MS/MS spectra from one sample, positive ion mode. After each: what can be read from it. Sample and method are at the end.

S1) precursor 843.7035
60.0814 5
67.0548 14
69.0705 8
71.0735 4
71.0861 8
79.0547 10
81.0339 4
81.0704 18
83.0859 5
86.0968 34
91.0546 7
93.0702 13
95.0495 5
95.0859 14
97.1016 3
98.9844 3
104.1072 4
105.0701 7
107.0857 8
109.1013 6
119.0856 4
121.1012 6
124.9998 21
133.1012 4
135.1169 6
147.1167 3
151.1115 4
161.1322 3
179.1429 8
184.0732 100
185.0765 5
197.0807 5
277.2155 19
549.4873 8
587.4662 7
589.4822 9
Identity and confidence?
Small ions: 135.1169 C10H15+, 121.1012 C9H13+, 109.1013 C8H13+, 107.0857 C8H11+, 105.0701 C8H9+, 95.0859 C7H11+, 93.0702 C7H9+, 91.0546 C7H7+, 86.0968 C5H12N+, 81.0704 C6H9+, 79.0547 C6H7+, 71.0861 C5H11+, 69.0705 C5H9+, 67.0548 C5H7+, 60.0814 C3H10N+. Retention time: 4.4 min.

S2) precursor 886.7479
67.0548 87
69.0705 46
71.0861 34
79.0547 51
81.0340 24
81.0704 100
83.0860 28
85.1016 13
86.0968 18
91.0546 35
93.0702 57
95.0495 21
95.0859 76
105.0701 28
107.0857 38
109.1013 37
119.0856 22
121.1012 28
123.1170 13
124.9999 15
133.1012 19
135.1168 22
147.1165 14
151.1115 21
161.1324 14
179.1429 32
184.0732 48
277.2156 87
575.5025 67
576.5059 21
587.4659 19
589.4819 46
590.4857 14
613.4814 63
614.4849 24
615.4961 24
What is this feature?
Small ions: 161.1324 C12H17+, 135.1168 C10H15+, 133.1012 C10H13+, 123.1170 C9H15+, 121.1012 C9H13+, 119.0856 C9H11+, 109.1013 C8H13+, 107.0857 C8H11+, 105.0701 C8H9+, 95.0859 C7H11+, 95.0495 C6H7O+, 93.0702 C7H9+, 91.0546 C7H7+, 86.0968 C5H12N+, 85.1016 C6H13+, 83.0860 C6H11+, 81.0704 C6H9+, 81.0340 C5H5O+, 79.0547 C6H7+, 71.0861 C5H11+, 69.0705 C5H9+, 67.0548 C5H7+. Retention time: 4.6 min.

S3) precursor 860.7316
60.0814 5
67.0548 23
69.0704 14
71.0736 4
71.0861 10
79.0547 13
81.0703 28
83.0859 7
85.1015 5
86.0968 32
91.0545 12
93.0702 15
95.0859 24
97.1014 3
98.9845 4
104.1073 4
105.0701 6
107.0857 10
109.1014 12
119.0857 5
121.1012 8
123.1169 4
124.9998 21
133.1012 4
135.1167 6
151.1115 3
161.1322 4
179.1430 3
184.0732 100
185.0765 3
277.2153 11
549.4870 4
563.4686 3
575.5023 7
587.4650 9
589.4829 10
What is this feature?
Small ions: 135.1167 C10H15+, 121.1012 C9H13+, 109.1014 C8H13+, 107.0857 C8H11+, 105.0701 C8H9+, 95.0859 C7H11+, 93.0702 C7H9+, 91.0545 C7H7+, 86.0968 C5H12N+, 83.0859 C6H11+, 81.0703 C6H9+, 79.0547 C6H7+, 71.0861 C5H11+, 69.0704 C5H9+, 67.0548 C5H7+, 60.0814 C3H10N+. Retention time: 4.8 min.

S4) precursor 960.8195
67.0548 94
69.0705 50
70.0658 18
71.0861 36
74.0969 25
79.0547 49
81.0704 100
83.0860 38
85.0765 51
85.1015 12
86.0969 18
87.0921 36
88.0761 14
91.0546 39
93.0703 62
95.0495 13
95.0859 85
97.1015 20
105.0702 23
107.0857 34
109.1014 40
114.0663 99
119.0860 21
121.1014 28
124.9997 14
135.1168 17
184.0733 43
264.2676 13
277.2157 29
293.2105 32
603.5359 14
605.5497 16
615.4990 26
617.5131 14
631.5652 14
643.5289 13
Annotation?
Small ions: 135.1168 C10H15+, 121.1014 C9H13+, 119.0860 C9H11+, 114.0663 C4H8N3O+, 109.1014 C8H13+, 107.0857 C8H11+, 105.0702 C8H9+, 97.1015 C7H13+, 95.0859 C7H11+, 95.0495 C6H7O+, 93.0703 C7H9+, 91.0546 C7H7+, 88.0761 C4H10NO+, 87.0921 C4H11N2+, 86.0969 C5H12N+, 85.1015 C6H13+, 85.0765 C4H9N2+, 83.0860 C6H11+, 81.0704 C6H9+, 79.0547 C6H7+, 74.0969 C4H12N+, 71.0861 C5H11+, 70.0658 C4H8N+, 69.0705 C5H9+, 67.0548 C5H7+. Retention time: 5.0 min.

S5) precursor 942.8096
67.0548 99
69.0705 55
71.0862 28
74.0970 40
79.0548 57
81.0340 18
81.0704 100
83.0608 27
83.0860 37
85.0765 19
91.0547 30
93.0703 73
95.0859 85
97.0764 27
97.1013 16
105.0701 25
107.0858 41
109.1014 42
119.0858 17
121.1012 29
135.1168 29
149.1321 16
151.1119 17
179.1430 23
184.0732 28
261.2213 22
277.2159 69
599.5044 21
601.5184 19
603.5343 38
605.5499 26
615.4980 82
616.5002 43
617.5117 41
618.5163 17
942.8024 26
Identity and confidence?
Small ions: 151.1119 C10H15O+, 135.1168 C10H15+, 121.1012 C9H13+, 119.0858 C9H11+, 109.1014 C8H13+, 107.0858 C8H11+, 105.0701 C8H9+, 97.1013 C7H13+, 97.0764 C5H9N2+, 95.0859 C7H11+, 93.0703 C7H9+, 91.0547 C7H7+, 85.0765 C4H9N2+, 83.0860 C6H11+, 83.0608 C4H7N2+, 81.0704 C6H9+, 81.0340 C5H5O+, 79.0548 C6H7+, 74.0970 C4H12N+, 71.0862 C5H11+, 69.0705 C5H9+, 67.0548 C5H7+. Retention time: 5.2 min.

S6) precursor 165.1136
66.0344 13 C4H4N+ loss of C4H9N3
67.0549 13 C5H7+ loss of C3H6N4
79.0547 15 C6H7+ loss of C2H6N4
81.0704 15 C6H9+ loss of C2H4N4
83.0608 35 C4H7N2+ loss of C4H6N2
83.9302 29
84.9381 11
84.9460 15
84.9601 14
91.0547 15
93.0702 13
95.0495 10
95.0859 12
98.9618 8
101.9406 9
102.9493 8
102.9558 9
107.0606 90 C6H7N2+ loss of C2H6N2
107.0855 10
115.9643 57
116.9722 32
119.0856 9
120.0809 65
121.0649 8
121.1012 8
124.0507 8
124.0870 97 C6H10N3+ loss of C2H3N
125.0824 17 C5H9N4+ loss of C3H4
125.9642 13
125.9725 11
142.9669 100
143.9667 9
148.0868 84 C8H10N3+ loss of NH3
156.9902 8
163.0979 21
165.1137 54 C8H13N4+ (precursor)
Best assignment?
Ion formula C8H13N4+; adduct and structure open. (p = 0.94). Retention time: 5.7 min.

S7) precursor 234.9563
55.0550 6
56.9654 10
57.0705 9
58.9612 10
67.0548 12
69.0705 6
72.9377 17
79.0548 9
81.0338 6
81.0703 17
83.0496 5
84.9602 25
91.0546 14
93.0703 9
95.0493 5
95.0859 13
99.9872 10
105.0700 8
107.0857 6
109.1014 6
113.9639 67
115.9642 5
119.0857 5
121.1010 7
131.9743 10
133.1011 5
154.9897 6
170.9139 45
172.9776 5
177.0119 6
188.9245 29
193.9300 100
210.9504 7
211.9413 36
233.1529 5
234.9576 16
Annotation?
Reads as inorganic or metal-containing ion. (p = 0.80). Retention time: 6.0 min.

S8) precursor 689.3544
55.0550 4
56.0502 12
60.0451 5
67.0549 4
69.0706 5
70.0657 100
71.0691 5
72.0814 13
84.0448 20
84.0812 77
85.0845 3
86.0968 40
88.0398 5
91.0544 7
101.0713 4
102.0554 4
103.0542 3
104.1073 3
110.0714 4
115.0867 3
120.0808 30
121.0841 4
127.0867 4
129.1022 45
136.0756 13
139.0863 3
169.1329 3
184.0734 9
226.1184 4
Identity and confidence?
Small ions: 120.0808 C8H10N+, 91.0544 C7H7+, 86.0968 C5H12N+, 84.0812 C5H10N+, 84.0448 C4H6NO+, 72.0814 C4H10N+, 70.0657 C4H8N+, 69.0706 C5H9+, 56.0502 C3H6N+. Retention time: 6.0 min.

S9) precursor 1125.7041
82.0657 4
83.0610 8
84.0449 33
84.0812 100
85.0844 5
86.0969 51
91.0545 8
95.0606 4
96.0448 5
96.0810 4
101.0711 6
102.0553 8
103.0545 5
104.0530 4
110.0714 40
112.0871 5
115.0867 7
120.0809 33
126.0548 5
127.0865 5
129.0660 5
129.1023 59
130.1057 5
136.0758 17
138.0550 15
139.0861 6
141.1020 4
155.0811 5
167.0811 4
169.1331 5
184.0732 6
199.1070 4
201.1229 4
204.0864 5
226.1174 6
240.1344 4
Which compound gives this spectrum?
Small ions: 138.0550 C7H8NO2+, 136.0758 C8H10NO+, 129.1023 C6H13N2O+, 120.0809 C8H10N+, 115.0867 C5H11N2O+, 110.0714 C5H8N3+, 102.0553 C4H8NO2+, 101.0711 C4H9N2O+, 96.0448 C5H6NO+, 91.0545 C7H7+, 86.0969 C5H12N+, 84.0812 C5H10N+, 84.0449 C4H6NO+, 83.0610 C4H7N2+. Retention time: 6.0 min.

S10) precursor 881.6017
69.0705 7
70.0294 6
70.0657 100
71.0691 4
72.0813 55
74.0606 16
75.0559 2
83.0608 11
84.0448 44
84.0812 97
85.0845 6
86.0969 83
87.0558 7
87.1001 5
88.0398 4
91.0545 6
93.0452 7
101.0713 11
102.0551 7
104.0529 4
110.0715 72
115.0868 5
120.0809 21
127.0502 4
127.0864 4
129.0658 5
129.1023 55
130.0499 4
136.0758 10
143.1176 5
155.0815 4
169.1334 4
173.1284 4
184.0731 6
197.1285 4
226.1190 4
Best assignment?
Small ions: 136.0758 C8H10NO+, 129.1023 C6H13N2O+, 120.0809 C8H10N+, 110.0715 C5H8N3+, 102.0551 C4H8NO2+, 101.0713 C4H9N2O+, 93.0452 C5H5N2+, 91.0545 C7H7+, 87.0558 C3H7N2O+, 86.0969 C5H12N+, 84.0812 C5H10N+, 84.0448 C4H6NO+, 83.0608 C4H7N2+, 74.0606 C3H8NO+, 72.0813 C4H10N+, 70.0657 C4H8N+, 70.0294 C3H4NO+, 69.0705 C5H9+. Retention time: 6.1 min.

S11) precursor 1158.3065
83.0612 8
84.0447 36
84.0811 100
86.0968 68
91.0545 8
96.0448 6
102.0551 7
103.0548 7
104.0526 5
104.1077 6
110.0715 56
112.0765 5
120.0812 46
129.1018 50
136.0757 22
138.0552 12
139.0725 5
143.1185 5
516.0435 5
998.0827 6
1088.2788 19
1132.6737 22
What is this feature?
Small ions: 143.1185 C7H15N2O+, 138.0552 C7H8NO2+, 120.0812 C8H10N+, 110.0715 C5H8N3+, 104.1077 C5H14NO+, 103.0548 C8H7+, 102.0551 C4H8NO2+, 96.0448 C5H6NO+, 91.0545 C7H7+, 86.0968 C5H12N+, 84.0811 C5H10N+, 84.0447 C4H6NO+, 83.0612 C4H7N2+. Retention time: 6.2 min.

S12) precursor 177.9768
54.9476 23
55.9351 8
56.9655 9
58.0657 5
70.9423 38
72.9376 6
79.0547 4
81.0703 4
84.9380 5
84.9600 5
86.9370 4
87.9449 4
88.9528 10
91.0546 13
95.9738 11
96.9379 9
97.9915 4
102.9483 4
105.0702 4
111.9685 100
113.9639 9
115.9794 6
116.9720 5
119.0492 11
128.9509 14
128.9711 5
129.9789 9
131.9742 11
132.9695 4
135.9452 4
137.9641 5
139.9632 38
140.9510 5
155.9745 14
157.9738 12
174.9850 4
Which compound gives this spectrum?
Reads as inorganic or metal-containing ion. (p = 0.80). Retention time: 6.5 min.

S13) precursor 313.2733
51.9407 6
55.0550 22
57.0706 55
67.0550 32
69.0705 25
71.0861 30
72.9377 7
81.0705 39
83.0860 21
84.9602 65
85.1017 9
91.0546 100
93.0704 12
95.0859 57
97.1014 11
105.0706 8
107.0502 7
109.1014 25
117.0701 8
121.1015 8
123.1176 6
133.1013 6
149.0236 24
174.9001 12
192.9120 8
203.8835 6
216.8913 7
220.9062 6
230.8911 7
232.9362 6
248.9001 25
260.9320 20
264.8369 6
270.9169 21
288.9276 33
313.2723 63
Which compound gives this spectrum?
Small ions: 123.1176 C9H15+, 109.1014 C8H13+, 105.0706 C8H9+, 97.1014 C7H13+, 95.0859 C7H11+, 93.0704 C7H9+, 91.0546 C7H7+, 85.1017 C6H13+, 83.0860 C6H11+, 81.0705 C6H9+, 71.0861 C5H11+, 69.0705 C5H9+, 67.0550 C5H7+, 57.0706 C4H9+, 55.0550 C4H7+. Retention time: 7.1 min.

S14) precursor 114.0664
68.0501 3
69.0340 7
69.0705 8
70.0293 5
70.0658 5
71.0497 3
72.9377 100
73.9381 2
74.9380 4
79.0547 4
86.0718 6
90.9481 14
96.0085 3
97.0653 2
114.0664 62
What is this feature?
Ion formula probably C4H8N3O+. Retention time: 7.5 min.

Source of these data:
Organism or sample type: Mus musculus
Instrument: Q Exactive
Material: heart slices
Extract: dichloromethane-methanol (3:1)
Method: C8 column, positive mode, Q Exactive
Data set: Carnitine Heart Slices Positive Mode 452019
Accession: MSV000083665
